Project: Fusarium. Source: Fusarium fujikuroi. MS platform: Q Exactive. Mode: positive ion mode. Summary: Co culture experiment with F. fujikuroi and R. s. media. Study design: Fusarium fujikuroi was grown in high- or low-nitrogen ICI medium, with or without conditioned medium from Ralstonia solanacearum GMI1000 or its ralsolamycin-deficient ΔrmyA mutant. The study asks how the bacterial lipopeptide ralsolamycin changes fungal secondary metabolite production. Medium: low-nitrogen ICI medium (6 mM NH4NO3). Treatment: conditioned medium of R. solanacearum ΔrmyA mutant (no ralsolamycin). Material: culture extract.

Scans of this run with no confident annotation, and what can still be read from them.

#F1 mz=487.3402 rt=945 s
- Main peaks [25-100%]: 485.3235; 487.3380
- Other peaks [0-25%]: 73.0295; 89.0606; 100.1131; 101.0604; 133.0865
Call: By mass alone: 133.0865 C6H13O3+, 101.0604 C5H9O2+, 89.0606 C4H9O2+. No confident formula. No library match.

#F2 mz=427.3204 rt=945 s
- Main peaks [25-100%]: 101.0605 [C5H9O2+]; 211.1487 [C16H19+]; 335.2369; 353.2479 [C24H33O2+ loss of C4H10O]; 391.2817; 411.3262; 427.3210 [C28H43O3+ precursor]
- Other peaks [0-25%]: 57.0710 [C4H9+]; 73.0295 [C3H5O2+]; 227.1433 [C16H19O+]; 229.1591 [C16H21O+]; 245.1538 [C16H21O2+]; 337.2527 [C24H33O+ loss of C4H10O2]; 409.3102 [C28H41O2+ loss of H2O]
Call: Ion C28H43O3+, likely [M+H-2H2O]+ of C28H46O5; structure open.

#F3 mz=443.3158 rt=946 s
- Main peaks [25-100%]: 73.0295 [C3H5O2+]; 89.0606; 101.0605 [C5H9O2+]; 133.0864; 147.1171 [C11H15+]; 325.2527 [C23H33O+]; 335.2373; 353.2477 [C24H33O2+ loss of C4H10O2]; 371.2593 [C24H35O3+ loss of C4H8O]
- Other peaks [0-25%]: 121.0657 [C8H9O+]; 145.1016 [C11H13+]; 277.2178 [C18H29O2+]; 326.2572; 354.2516
Call: Best ion formula, uncertain: C28H43O4+. May be an in-source fragment.

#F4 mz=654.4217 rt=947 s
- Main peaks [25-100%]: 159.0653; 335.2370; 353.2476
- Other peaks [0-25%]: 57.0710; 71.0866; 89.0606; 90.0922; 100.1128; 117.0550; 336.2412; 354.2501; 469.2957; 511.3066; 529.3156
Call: By mass alone: 117.0550 C5H9O3+, 100.1128 C6H14N+, 90.0922 C4H12NO+, 89.0606 C4H9O2+. Possible markers: 89.0606 (polyethylene glycol unit). No confident formula. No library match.

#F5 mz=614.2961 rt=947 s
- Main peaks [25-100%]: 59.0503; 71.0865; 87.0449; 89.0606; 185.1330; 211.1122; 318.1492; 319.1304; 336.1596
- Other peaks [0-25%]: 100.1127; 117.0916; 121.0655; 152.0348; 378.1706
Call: By mass alone: 121.0655 C8H9O+, 117.0916 C6H13O2+, 100.1127 C6H14N+, 89.0606 C4H9O2+, 87.0449 C4H7O2+. Possible markers: 89.0606 (polyethylene glycol unit). No confident formula. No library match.

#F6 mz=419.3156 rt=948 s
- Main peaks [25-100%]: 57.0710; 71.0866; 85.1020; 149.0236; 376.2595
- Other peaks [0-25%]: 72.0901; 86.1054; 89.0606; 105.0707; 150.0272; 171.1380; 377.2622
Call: By mass alone: 105.0707 C8H9+, 89.0606 C4H9O2+, 85.1020 C6H13+. No confident formula. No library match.

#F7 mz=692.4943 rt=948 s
- Main peaks [25-100%]: 71.0866 [C5H11+]; 85.1020 [C6H13+]; 87.0448 [C4H7O2+]; 89.0606 [C4H9O2+]; 100.1129; 133.0865 [C6H13O3+]
- Other peaks [0-25%]: 57.0709 [C4H9+]; 59.0502 [C3H7O+]; 83.0862 [C6H11+]; 95.0864 [C7H11+]; 121.0653 [C8H9O+]; 261.2210; 305.2485 [C20H33O2+]; 550.4867 [C34H64NO4+]
Call: Best ion formula, uncertain: C36H70NO11+.

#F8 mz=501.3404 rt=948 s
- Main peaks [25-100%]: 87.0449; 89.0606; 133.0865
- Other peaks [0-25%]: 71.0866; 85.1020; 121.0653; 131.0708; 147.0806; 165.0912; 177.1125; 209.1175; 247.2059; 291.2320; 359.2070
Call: By mass alone: 133.0865 C6H13O3+, 121.0653 C8H9O+, 89.0606 C4H9O2+, 87.0449 C4H7O2+, 85.1020 C6H13+. Possible markers: 133.0865 (polyethylene glycol unit), 89.0606 (polyethylene glycol unit). Ranked ion formulas (unconfirmed): C27H49O8+ 0.38. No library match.

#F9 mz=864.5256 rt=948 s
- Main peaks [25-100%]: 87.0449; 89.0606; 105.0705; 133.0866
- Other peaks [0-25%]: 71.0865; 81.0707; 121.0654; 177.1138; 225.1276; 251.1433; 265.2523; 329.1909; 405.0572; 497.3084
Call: By mass alone: 133.0866 C6H13O3+, 121.0654 C8H9O+, 105.0705 C8H9+, 89.0606 C4H9O2+, 87.0449 C4H7O2+. Possible markers: 133.0866 (polyethylene glycol unit), 89.0606 (polyethylene glycol unit). No confident formula. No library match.

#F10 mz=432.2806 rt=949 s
- Main peaks [25-100%]: 89.0606 [C4H9O2+ from *CCOCCO]; 133.0864 [C6H13O3+ from *CCOCCOCCO]
- Other peaks [0-25%]: 57.0708 [C4H9+]; 71.0867 [C5H11+]; 87.0450 [C4H7O2+]; 95.0863 [C7H11+]; 100.1129; 105.0706 [C8H9+]; 123.1170 [C9H15+]; 177.1125 [C8H17O4+ from *CCOCCOCCOCCO]; 196.0612 [C9H10NO4+]; 311.2950; 391.0421; 391.1858
Call: [M+NH4]+ of C18H38O10, probably Nonaethylene glycol, OCCOCCOCCOCCOCCOCCOCCOCCOCCO.
Structure candidates for C18H38O10 [M+NH4]+, most likely first: Nonaethylene glycol, OCCOCCOCCOCCOCCOCCOCCOCCOCCO: 83% | something else: 17%

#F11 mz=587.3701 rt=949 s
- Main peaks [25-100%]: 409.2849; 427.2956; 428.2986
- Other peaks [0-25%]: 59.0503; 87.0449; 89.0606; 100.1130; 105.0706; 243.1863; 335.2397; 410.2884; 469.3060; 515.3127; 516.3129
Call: By mass alone: 100.1130 C6H14N+, 89.0606 C4H9O2+, 87.0449 C4H7O2+. No confident formula. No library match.

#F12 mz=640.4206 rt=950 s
- Main peaks [25-100%]: 121.0653 [C8H9O+]
- Other peaks [0-25%]: 71.0866 [C5H11+]; 85.1022 [C6H13+]; 89.0606; 122.0686; 337.2475; 355.2635 [C24H35O2+]; 412.2855 [C26H38NO3+]; 430.2954 [C26H40NO4+]; 431.2985; 550.3519
Call: Best ion formula, uncertain: C38H58NO7+.

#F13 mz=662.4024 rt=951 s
- Main peaks [25-100%]: 662.4026 [C38H57NNaO7+ precursor]
- Other peaks [0-25%]: 59.0503 [C3H7O+]; 73.0295 [C3H5O2+]; 87.0449 [C4H7O2+]; 89.0606; 90.0924 [C4H12NO+]; 100.1129 [C6H14N+]; 101.0607 [C5H9O2+]; 115.0761 [C6H11O2+]; 117.0918 [C6H13O2+]; 133.0867; 439.2039; 495.2653 [C29H37NO6+•]; 551.3282 [C33H45NO6+•]
Call: Best ion formula, uncertain: C38H57NNaO7+. This ion alone may not settle the call.

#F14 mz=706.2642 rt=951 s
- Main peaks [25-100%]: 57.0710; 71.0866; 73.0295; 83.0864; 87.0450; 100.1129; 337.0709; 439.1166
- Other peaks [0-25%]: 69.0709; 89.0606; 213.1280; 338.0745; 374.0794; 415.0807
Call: By mass alone: 100.1129 C6H14N+, 89.0606 C4H9O2+, 87.0450 C4H7O2+, 83.0864 C6H11+. Possible markers: 89.0606 (polyethylene glycol unit). No confident formula. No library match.

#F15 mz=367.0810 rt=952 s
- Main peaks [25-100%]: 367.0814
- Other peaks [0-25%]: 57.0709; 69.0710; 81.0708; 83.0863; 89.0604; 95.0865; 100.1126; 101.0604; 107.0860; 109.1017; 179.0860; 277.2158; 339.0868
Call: Best ion formula, uncertain: C20H15O7+. This scan alone may not settle the call.

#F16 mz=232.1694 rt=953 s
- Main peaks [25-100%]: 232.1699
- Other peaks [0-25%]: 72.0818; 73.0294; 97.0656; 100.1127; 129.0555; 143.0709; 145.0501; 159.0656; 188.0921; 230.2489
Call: By mass alone: 100.1127 C6H14N+, 97.0656 C6H9O+. No confident formula. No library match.

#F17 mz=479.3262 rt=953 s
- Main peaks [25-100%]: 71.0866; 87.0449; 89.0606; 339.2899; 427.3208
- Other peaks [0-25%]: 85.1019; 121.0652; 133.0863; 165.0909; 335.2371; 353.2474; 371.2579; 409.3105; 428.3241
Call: By mass alone: 133.0863 C6H13O3+, 121.0652 C8H9O+, 89.0606 C4H9O2+, 87.0449 C4H7O2+, 85.1019 C6H13+. Possible markers: 133.0863 (polyethylene glycol unit), 89.0606 (polyethylene glycol unit). No confident formula. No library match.

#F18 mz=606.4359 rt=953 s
- Main peaks [25-100%]: 59.0503 [C3H7O+]; 87.0450 [C4H7O2+]; 89.0606; 100.1129 [C6H14N+]; 115.0757 [C6H11O2+]; 146.1178 [C7H16NO2+]; 317.2269 [C24H29+]; 335.2371; 336.2403; 353.2484
- Other peaks [0-25%]: 76.0403 [C2H6NO2+]; 133.0865; 227.1436 [C16H19O+]; 498.3587 [C28H50O7+•]
Call: Ion C35H60NO7+, likely [M+H]+ of C35H59NO7; structure open.

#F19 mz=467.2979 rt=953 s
- Main peaks [25-100%]: 57.0711 [C4H9+]; 71.0866 [C5H11+]; 85.1021 [C6H13+]; 87.0449 [C4H7O2+]; 89.0606; 100.1129; 467.2977 [C24H44NaO7+ precursor]
- Other peaks [0-25%]: 59.0503 [C3H7O+]; 72.0819; 73.0659 [C4H9O+]; 83.0864 [C6H11+]; 90.0922; 133.0867; 357.2792 [C22H38NaO2+]
Call: Ion C24H44NaO7+, likely [M+Na]+ of C24H44O7; structure open. This ion alone may not settle the call.

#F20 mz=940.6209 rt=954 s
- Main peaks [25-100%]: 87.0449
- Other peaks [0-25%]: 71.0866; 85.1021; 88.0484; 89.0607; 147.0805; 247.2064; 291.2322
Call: By mass alone: 89.0607 C4H9O2+, 87.0449 C4H7O2+, 85.1021 C6H13+. No confident formula. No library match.

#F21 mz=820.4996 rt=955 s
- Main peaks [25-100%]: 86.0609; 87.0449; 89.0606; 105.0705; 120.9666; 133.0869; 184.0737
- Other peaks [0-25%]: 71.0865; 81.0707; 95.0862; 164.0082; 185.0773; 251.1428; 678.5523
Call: By mass alone: 133.0869 C6H13O3+, 105.0705 C8H9+, 95.0862 C7H11+, 89.0606 C4H9O2+, 87.0449 C4H7O2+, 86.0609 C4H8NO+, 81.0707 C6H9+. Possible markers: 133.0869 (polyethylene glycol unit), 89.0606 (polyethylene glycol unit). No confident formula. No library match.

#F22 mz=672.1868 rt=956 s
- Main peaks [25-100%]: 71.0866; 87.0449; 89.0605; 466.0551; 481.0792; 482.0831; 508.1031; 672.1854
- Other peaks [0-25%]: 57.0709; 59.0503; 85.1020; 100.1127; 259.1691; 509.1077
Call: By mass alone: 100.1127 C6H14N+, 89.0605 C4H9O2+, 87.0449 C4H7O2+, 85.1020 C6H13+. Possible markers: 89.0605 (polyethylene glycol unit). No confident formula. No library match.

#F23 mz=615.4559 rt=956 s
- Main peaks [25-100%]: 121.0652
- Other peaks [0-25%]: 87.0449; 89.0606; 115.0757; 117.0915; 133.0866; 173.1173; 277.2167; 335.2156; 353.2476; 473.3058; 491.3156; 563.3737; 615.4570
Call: By mass alone: 133.0866 C6H13O3+, 121.0652 C8H9O+, 117.0915 C6H13O2+, 115.0757 C6H11O2+, 89.0606 C4H9O2+, 87.0449 C4H7O2+. No confident formula. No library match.

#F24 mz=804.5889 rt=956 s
- Main peaks [25-100%]: 57.0711 [C4H9+]; 71.0866 [C5H11+]; 81.0709 [C6H9+]; 83.0865 [C6H11+]; 85.1020 [C6H13+]; 86.0608 [C4H8NO+]; 89.0606; 95.0863 [C7H11+]; 105.0704 [C8H9+]; 120.9666; 135.0810 [C9H11O+]; 164.0085 [C2H8NNaO4P+]; 184.0738
- Other peaks [0-25%]: 57.0346 [C3H5O+]
Call: Best ion formula, uncertain: C45H84NNaO7P+.

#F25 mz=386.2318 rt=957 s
- Main peaks [25-100%]: 69.0709 [C5H9+]; 81.0708 [C6H9+]; 83.0864 [C6H11+]; 89.0606; 95.0863 [C7H11+]; 97.1020 [C7H13+]; 107.0498 [C7H7O+]; 133.0864
- Other peaks [0-25%]: 57.0711 [C4H9+]; 87.0450 [C4H7O2+]; 109.1018 [C8H13+]; 111.1175 [C8H15+]; 191.1073 [C12H15O2+]; 245.2261
Call: Ion C23H32NO4+, likely [M+NH4]+ of C23H28O4; structure open.
Structure candidates for C23H28O4 [M+NH4]+, most likely first: CC(C)(C)c1cc(C=O)cc(Cc2cc(C=O)cc(C(C)(C)C)c2O)c1O: 10% | CC(C)(C)c1cc(Cc2cc(C=O)c(O)c(C(C)(C)C)c2)cc(C=O)c1O: 5% | something else: 85%

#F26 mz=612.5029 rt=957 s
- Main peaks [25-100%]: 57.0710 [C4H9+]; 71.0866 [C5H11+]; 85.1021 [C6H13+]; 87.0449 [C4H7O2+]; 89.0606
- Other peaks [0-25%]: 59.0503 [C3H7O+]; 73.0659 [C4H9O+]; 100.1126; 109.1017 [C8H13+]; 133.0863; 277.2168 [C18H29O2+]; 376.2592; 483.3080; 571.3640
Call: [M+NH4]+ of C32H66O9; a weak lead is CCCCCCCCCCCCCCCCOCCOCCOCCOCCOCCOCCOCCOCCO or something close to it.
Structure candidates for C32H66O9 [M+NH4]+, most likely first: CCCCCCCCCCCCCCCCOCCOCCOCCOCCOCCOCCOCCOCCO: 24% | CCCCCCCCCCCCCCOCC(C)OCC(C)OCCOCCOCCOCCOCCOCCO: 8% | CCCCCCCCCCCCCCCOCC(C)OCCOCCOCCOCCOCCOCCOCCO: 3% | something else: 65%

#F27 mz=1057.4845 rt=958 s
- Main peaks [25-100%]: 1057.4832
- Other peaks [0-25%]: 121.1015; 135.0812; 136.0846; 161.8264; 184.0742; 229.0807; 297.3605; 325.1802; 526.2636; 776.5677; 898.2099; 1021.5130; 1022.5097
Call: Mass differences fit HCl to 1021.5130. By mass alone: 135.0812 C9H11O+, 121.1015 C9H13+. No confident formula. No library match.

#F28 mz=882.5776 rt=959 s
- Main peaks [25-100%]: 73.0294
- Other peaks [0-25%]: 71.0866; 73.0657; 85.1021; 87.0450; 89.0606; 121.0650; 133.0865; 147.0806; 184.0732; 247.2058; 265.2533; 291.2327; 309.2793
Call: By mass alone: 133.0865 C6H13O3+, 89.0606 C4H9O2+, 87.0450 C4H7O2+, 85.1021 C6H13+, 73.0657 C4H9O+. Possible markers: 89.0606 (polyethylene glycol unit). No confident formula. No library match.

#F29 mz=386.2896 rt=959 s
- Main peaks [25-100%]: 69.0709 [C5H9+]; 81.0708 [C6H9+]; 83.0864 [C6H11+]; 89.0606; 95.0863 [C7H11+]; 97.1020 [C7H13+]; 107.0498 [C7H7O+]; 109.1017 [C8H13+]; 111.1173 [C8H15+]; 133.0863; 245.2264 [C18H29+]
- Other peaks [0-25%]: 57.0710 [C4H9+]; 191.1069 [C12H15O2+]; 263.2370 [C18H31O+]
Call: Best ion formula, uncertain: C21H40NO5+.
